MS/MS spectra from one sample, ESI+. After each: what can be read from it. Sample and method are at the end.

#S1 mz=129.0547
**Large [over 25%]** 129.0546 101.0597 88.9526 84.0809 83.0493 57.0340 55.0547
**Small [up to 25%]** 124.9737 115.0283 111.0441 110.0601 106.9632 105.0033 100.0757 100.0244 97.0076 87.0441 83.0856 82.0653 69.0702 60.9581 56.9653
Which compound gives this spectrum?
Mass differences fit H2O to 111.0441, CO to 101.0597, CH2O2 to 83.0493, C2H2O3 to 55.0547. Fragments with one fitting formula: 87.0441 C4H7O2+, 69.0702 C5H9+, 57.0340 C3H5O+, 55.0547 C4H7+. No confident formula. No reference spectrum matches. RT = 1.8 min

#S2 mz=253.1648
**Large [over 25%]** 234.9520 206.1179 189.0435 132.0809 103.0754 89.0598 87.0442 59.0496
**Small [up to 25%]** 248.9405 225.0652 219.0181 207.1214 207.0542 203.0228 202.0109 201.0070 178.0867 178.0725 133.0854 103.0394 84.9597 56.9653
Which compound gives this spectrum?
Tentatively 2,5,8,11,14-Pentaoxahexadecan-16-ol, COCCOCCOCCOCCOCCO or a related isomer (C11H24O6, [M+H]+). Much of the strong signal is not assigned to this ion. RT = 1.8 min

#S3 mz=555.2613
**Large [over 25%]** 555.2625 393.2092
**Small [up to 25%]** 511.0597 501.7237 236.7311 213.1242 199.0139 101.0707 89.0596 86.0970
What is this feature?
Mass differences fit C6H10O5 to 393.2092. Fragments with one fitting formula: 101.0707 C4H9N2O+, 89.0596 C4H9O2+, 86.0970 C5H12N+. Candidate ion formulas, none certain: C20H39N6O12+ (76% of fragment height). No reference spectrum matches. RT = 1.8 min

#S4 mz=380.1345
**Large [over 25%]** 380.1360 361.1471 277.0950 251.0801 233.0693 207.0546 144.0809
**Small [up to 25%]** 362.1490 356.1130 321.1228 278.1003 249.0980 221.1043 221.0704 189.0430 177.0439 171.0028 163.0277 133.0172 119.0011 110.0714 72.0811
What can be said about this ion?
Fragments with one fitting formula: 144.0809 C10H10N+, 72.0811 C4H10N+. No confident formula. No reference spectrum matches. RT = 1.8 min

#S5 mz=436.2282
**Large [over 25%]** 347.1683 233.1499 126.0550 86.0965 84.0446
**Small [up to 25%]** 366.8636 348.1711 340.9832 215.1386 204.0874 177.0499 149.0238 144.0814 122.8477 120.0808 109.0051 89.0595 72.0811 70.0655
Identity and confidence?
Best ion formula, uncertain: C18H34N3O9+. Confidence 0.67. RT = 1.8 min.
Peaks:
  m/z 70.0655 C4H8N+
  m/z 72.0811 C4H10N+
  m/z 84.0446 C4H6NO+
  m/z 86.0965 C5H12N+
  m/z 126.0550 C6H8NO2+
  m/z 144.0814 C10H10N+
  m/z 177.0499 C5H9N2O5+
  m/z 204.0874 C8H14NO5+
  m/z 215.1386 C10H19N2O3+
  m/z 233.1499 C10H21N2O4+

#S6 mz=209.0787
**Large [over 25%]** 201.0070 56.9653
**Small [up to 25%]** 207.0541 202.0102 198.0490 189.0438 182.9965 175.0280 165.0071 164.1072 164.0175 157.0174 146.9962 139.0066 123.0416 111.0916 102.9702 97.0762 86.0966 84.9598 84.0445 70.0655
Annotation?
Best ion formula, uncertain: C9H14NaO4+. This ion alone may not settle the call. Much of the strong signal is not assigned to this ion. RT = 1.8 min

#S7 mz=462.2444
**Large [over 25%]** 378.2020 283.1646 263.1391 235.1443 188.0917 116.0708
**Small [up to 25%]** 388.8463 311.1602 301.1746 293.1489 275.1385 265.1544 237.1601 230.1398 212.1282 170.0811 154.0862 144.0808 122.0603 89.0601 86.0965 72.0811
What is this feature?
Ion C20H36N3O9+, likely [M+H]+ of C20H35N3O9; structure open. Confidence 0.86. RT = 1.8 min.
Peaks:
  m/z 72.0811 C4H10N+
  m/z 86.0965 C5H12N+
  m/z 89.0601 C4H9O2+
  m/z 116.0708 C5H10NO2+
  m/z 122.0603 C7H8NO+
  m/z 144.0808 C10H10N+
  m/z 154.0862 C8H12NO2+
  m/z 170.0811 C8H12NO3+
  m/z 188.0917 C8H14NO4+
  m/z 212.1282 C11H18NO3+
  m/z 230.1398 C11H20NO4+
  m/z 235.1443 C13H19N2O2+
  m/z 237.1601 C13H21N2O2+
  m/z 265.1544 C14H21N2O3+
  m/z 283.1646 C14H23N2O4+
  m/z 301.1746 C14H25N2O5+
  m/z 311.1602 C15H23N2O5+
  m/z 378.2020 C19H28N3O5+
Candidates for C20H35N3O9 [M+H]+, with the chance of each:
  CC(C)CC(NC(=O)C(C)NCC(=O)C(O)C(O)C(O)CO)C(=O)N1CCCC1C(=O)O (in silico) (0.07)
  CCC(C)C(NC(=O)C(C)NCC(=O)C(O)C(O)C(O)CO)C(=O)N1CCCC1C(=O)O (in silico) (0.05)
  none of these (0.88)

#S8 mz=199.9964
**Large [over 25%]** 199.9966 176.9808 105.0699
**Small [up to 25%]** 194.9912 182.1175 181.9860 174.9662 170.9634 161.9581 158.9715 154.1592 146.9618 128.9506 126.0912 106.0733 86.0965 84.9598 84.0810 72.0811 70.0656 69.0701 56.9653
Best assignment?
Likely inorganic or metal-containing ion. Confidence 0.80. RT = 1.8 min

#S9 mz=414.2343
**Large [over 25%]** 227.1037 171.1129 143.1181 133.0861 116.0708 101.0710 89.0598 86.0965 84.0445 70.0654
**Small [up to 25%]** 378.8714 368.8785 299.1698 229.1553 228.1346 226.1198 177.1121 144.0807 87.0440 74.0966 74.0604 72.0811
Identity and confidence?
Best ion formula, uncertain: C18H32N5O6+. This scan alone may not settle the call. Confidence 0.57. RT = 1.8 min.
Peaks:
  m/z 70.0654 C4H8N+
  m/z 72.0811 C4H10N+
  m/z 74.0604 C3H8NO+
  m/z 74.0966 C4H12N+
  m/z 84.0445 C4H6NO+
  m/z 86.0965 C5H12N+
  m/z 87.0440 C4H7O2+
  m/z 89.0598 C4H9O2+
  m/z 101.0710 C4H9N2O+
  m/z 116.0708 C5H10NO2+
  m/z 143.1181 C7H15N2O+
  m/z 144.0807 C10H10N+
  m/z 171.1129 C8H15N2O2+
  m/z 177.1121 C8H17O4+
  m/z 227.1037 C10H15N2O4+
  m/z 228.1346 C10H18N3O3+
  m/z 229.1553 C11H21N2O3+
  m/z 299.1698 C13H23N4O4+

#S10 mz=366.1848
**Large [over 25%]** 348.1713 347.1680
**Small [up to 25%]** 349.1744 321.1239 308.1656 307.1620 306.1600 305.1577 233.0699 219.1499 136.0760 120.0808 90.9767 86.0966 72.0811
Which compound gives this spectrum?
Fragments with one fitting formula: 120.0808 C8H10N+, 72.0811 C4H10N+. No confident formula. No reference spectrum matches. RT = 1.8 min

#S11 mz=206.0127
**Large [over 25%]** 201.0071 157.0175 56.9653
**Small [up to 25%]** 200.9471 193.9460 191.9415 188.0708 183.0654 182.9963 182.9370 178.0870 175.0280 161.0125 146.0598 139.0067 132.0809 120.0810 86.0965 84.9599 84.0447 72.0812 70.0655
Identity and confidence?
Probably not a sample metabolite as such: calcium adduct ion, CaC8H8NO3+. Confidence 0.67. RT = 1.8 min

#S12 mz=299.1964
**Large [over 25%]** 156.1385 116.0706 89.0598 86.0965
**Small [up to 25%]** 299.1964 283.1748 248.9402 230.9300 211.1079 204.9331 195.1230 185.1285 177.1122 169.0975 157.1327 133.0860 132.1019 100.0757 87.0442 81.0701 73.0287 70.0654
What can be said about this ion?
Best ion formula, uncertain: C15H27N2O4+. Likely class: Carboxylic acids and derivatives. Confidence 0.64. RT = 1.8 min.
Peaks:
  m/z 70.0654 C4H8N+
  m/z 73.0287 C3H5O2+
  m/z 86.0965 C5H12N+
  m/z 87.0442 C4H7O2+
  m/z 116.0706 C5H10NO2+
  m/z 156.1385 C9H18NO+
  m/z 157.1327 C8H17N2O+
  m/z 185.1285 C9H17N2O2+
  m/z 211.1079 C10H15N2O3+
  m/z 299.1964 C15H27N2O4+ precursor

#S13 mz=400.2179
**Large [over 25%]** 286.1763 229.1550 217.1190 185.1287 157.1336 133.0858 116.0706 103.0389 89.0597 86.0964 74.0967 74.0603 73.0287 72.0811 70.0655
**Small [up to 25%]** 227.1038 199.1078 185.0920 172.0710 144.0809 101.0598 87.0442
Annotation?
Best ion formula, uncertain: C16H34NO10+. This scan alone may not settle the call. Confidence 0.83. RT = 1.9 min.
Peaks:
  m/z 73.0287 C3H5O2+
  m/z 87.0442 C4H7O2+
  m/z 89.0597 C4H9O2+
  m/z 101.0598 C5H9O2+
  m/z 103.0389 C4H7O3+

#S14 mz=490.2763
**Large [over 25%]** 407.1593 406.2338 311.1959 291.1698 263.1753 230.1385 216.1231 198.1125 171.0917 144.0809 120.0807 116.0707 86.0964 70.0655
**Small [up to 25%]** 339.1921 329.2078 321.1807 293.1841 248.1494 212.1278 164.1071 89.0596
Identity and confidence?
Ion C22H40N3O9+, likely [M+H]+ of C22H39N3O9; structure open. Likely class: Carboxylic acids and derivatives. Confidence 0.88. RT = 1.9 min.
Peaks:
  m/z 70.0655 C4H8N+
  m/z 86.0964 C5H12N+
  m/z 89.0596 C4H9O2+
  m/z 116.0707 C5H10NO2+
  m/z 120.0807 C8H10N+
  m/z 144.0809 C10H10N+
  m/z 164.1071 C10H14NO+
  m/z 171.0917 C11H11N2+
  m/z 198.1125 C10H16NO3+
  m/z 212.1278 C11H18NO3+
  m/z 216.1231 C10H18NO4+
  m/z 230.1385 C11H20NO4+
  m/z 248.1494 C11H22NO5+
  m/z 263.1753 C15H23N2O2+
  m/z 311.1959 C16H27N2O4+
  m/z 329.2078 C16H29N2O5+
  m/z 339.1921 C17H27N2O5+
  m/z 406.2338 C21H32N3O5+

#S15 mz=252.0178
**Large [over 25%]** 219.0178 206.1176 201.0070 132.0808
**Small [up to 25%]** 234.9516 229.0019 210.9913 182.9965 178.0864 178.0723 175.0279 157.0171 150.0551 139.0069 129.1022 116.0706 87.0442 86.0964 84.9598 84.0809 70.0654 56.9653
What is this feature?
Fragments with one fitting formula: 116.0706 C5H10NO2+, 70.0654 C4H8N+. No confident formula. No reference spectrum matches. RT = 1.9 min

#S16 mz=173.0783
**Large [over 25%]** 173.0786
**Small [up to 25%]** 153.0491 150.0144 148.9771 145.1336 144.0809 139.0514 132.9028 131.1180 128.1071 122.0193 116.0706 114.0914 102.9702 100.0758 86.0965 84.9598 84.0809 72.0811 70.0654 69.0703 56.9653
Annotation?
Fragments with one fitting formula: 116.0706 C5H10NO2+, 70.0654 C4H8N+. Commonly read as 70.0654 (proline immonium), though other structures fit. No confident formula. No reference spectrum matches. RT = 1.9 min

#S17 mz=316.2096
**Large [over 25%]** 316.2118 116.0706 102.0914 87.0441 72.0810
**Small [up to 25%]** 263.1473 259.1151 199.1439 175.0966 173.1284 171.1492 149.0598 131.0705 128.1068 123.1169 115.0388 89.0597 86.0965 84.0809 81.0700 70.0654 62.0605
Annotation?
Ion C16H30NO5+, likely [M+H]+ of C16H29NO5; structure open. Confidence 0.74. RT = 1.9 min.
Peaks:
  m/z 62.0605 C2H8NO+
  m/z 70.0654 C4H8N+
  m/z 72.0810 C4H10N+
  m/z 81.0700 C6H9+
  m/z 84.0809 C5H10N+
  m/z 86.0965 C5H12N+
  m/z 87.0441 C4H7O2+
  m/z 89.0597 C4H9O2+
  m/z 102.0914 C5H12NO+
  m/z 116.0706 C5H10NO2+
  m/z 123.1169 C9H15+
  m/z 128.1068 C7H14NO+
  m/z 131.0705 C6H11O3+
  m/z 149.0598 C9H9O2+
  m/z 175.0966 C8H15O4+
  m/z 316.2118 C16H30NO5+ precursor
Candidates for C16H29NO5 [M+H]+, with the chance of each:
  COC(=O)CCC(=O)OCCN1C(C)(C)CC(O)CC1(C)C (0.14)
  CC1(C)CC(OC(=O)CCCC(=O)O)CC(C)(C)N1CCO (in silico) (0.12)
  none of these (0.74)

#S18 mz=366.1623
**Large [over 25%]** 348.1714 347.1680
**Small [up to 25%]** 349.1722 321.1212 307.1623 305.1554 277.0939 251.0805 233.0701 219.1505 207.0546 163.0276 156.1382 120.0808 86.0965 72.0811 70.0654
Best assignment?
Best ion formula, uncertain: C15H25N3NaO6+. This ion alone may not settle the call. RT = 1.9 min

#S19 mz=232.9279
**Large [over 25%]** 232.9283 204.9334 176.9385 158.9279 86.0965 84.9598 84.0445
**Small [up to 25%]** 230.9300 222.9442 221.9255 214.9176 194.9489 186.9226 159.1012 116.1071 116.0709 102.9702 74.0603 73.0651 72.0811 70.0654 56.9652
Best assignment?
Mass differences fit H2O to 214.9176, CO to 204.9334, CH2O2 to 186.9226, C2H2O3 to 158.9279. No confident formula. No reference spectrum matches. RT = 1.9 min

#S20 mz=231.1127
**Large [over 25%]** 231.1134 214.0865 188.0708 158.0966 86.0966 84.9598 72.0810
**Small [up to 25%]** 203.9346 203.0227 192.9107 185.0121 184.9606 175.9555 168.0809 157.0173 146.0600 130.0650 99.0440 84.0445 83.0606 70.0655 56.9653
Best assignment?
Likely Tetrahydroharman-3-carboxylic acid, CC1NC(C(=O)O)Cc2c1[nH]c1ccccc21 (C13H14N2O2, [M+H]+). Likely class: Harmala alkaloids. Confidence 0.86. RT = 1.9 min.
Peaks:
  m/z 70.0655 C4H8N+
  m/z 72.0810 C4H10N+
  m/z 83.0606 C4H7N2+
  m/z 84.0445 C4H6NO+
  m/z 99.0440 C5H7O2+
  m/z 130.0650 C9H8N+ indolylmethyl (quinolinium)
  m/z 146.0600 C9H8NO+
  m/z 158.0966 C11H12N+
  m/z 168.0809 C12H10N+
  m/z 188.0708 C11H10NO2+
  m/z 214.0865 C13H12NO2+
  m/z 231.1134 C13H15N2O2+ precursor
Candidates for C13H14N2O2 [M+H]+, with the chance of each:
  Tetrahydroharman-3-carboxylic acid, CC1NC(C(=O)O)Cc2c1[nH]c1ccccc21 (0.86)
  none of these (0.14)

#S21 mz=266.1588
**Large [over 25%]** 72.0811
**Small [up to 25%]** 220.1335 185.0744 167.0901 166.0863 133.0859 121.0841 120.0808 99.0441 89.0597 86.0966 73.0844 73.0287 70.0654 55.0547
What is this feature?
Best ion formula, uncertain: C11H24NO6+. This spectrum alone may not be enough to confirm it. Confidence 0.67. RT = 2.0 min.
Peaks:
  m/z 55.0547 C4H7+
  m/z 73.0287 C3H5O2+
  m/z 89.0597 C4H9O2+
  m/z 99.0441 C5H7O2+
  m/z 166.0863 C9H12NO2+

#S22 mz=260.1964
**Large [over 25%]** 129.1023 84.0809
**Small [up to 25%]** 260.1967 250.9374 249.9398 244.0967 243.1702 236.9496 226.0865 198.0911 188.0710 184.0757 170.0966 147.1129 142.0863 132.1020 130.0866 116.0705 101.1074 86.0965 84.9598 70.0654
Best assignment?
Tentatively H-Lys-Leu-OH, CC(C)CC(NC(=O)C(N)CCCCN)C(=O)O or a related isomer (C12H25N3O3, [M+H]+). Likely class: Carboxylic acids and derivatives. Confidence 0.70. RT = 2.0 min.
Peaks:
  m/z 70.0654 C4H8N+
  m/z 84.0809 C5H10N+
  m/z 86.0965 C5H12N+
  m/z 101.1074 C5H13N2+
  m/z 116.0705 C5H10NO2+
  m/z 129.1023 C6H13N2O+
  m/z 130.0866 C6H12NO2+
  m/z 132.1020 C6H14NO2+
  m/z 142.0863 C7H12NO2+
  m/z 147.1129 C6H15N2O2+
  m/z 243.1702 C12H23N2O3+
  m/z 260.1967 C12H26N3O3+ precursor

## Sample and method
Sample origin: Homo sapiens
MS platform: Q Exactive
Study design: Untargeted metabolomics of stool from healthy participants, part of a study of eating behavior development.
Sample: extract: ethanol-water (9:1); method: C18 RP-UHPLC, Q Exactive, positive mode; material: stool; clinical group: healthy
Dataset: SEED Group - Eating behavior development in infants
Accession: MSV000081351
